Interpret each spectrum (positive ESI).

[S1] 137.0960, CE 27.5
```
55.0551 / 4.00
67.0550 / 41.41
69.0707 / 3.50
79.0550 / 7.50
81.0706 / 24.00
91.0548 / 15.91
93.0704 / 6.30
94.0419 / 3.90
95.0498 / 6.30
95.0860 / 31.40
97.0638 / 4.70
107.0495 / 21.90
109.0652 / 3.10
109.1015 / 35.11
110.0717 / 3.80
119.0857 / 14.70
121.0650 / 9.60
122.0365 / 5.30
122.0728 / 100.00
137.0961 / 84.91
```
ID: Ion C9H13O+, likely [M+H]+ of C9H12O; structure open. Confidence 0.88.
Candidates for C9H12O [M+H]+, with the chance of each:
- 0.22 2,4,4-trimethylcyclohexa-2,5-dien-1-one, CC1=CC(C)(C)C=CC1=O
- 0.15 2,3,6-Trimethylphenol, Cc1ccc(C)c(O)c1C
- 0.09 2,3,5-trimethylphenol, Cc1cc(C)c(C)c(O)c1
- 0.06 2,3,4-trimethylcyclohexa-2,5-dien-1-one, CC1=C(C)C(C)C=CC1=O
- 0.06 3,4,5-trimethylphenol, Cc1cc(O)cc(C)c1C
- 0.42 not listed
Annotated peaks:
- 137.0961: precursor
- 122.0728: C8H10O+•
- 121.0650: C8H9O+
- 119.0857: C9H11+
- 109.1015: C8H13+
- 107.0495: C7H7O+
- 95.0860: C7H11+
- 95.0498: C6H7O+
- 93.0704: C7H9+
- 91.0548: C7H7+
- 81.0706: C6H9+
- 79.0550: C6H7+
- 67.0550: C5H7+
- 55.0551: C4H7+

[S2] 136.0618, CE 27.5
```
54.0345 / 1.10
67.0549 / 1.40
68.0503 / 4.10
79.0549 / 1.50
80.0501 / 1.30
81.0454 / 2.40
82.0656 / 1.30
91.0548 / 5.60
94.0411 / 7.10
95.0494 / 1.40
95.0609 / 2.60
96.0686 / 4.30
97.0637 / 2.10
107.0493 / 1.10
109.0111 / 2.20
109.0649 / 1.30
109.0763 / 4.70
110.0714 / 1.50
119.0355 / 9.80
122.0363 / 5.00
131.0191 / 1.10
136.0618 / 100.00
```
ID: Ion formula C5H6N5+; adduct and structure open.

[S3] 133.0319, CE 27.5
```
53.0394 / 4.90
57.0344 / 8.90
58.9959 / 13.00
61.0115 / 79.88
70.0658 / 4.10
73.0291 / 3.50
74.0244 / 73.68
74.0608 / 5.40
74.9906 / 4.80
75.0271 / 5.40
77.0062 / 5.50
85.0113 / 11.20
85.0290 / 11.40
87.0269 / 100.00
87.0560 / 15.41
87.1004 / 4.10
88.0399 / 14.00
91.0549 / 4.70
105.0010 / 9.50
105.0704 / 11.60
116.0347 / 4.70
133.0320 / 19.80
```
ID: Best ion formula, uncertain: C5H9O2S+. The call may need more than this one scan. Confidence 0.84.
Candidates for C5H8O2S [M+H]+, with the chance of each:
- 0.31 3-methylsulfanyloxolan-2-one, CSC1CCOC1=O
- 0.69 not listed
Annotated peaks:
- 133.0320: precursor
- 105.0010: C3H5O2S+
- 87.0269: C4H7S+
- 85.0290: C4H5O2+
- 85.0113: C4H5S+
- 77.0062: C2H5OS+
- 74.9906: C2H3OS+
- 61.0115: C2H5S+
- 58.9959: C2H3S+
- 57.0344: C3H5O+
- 53.0394: C4H5+

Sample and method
Study organism: Taraxacum mongolicum
Acquired on: Q Exactive
Dataset: Reference metabolome of Taraxacum mongolicum, several tissues, redundant spectra removed
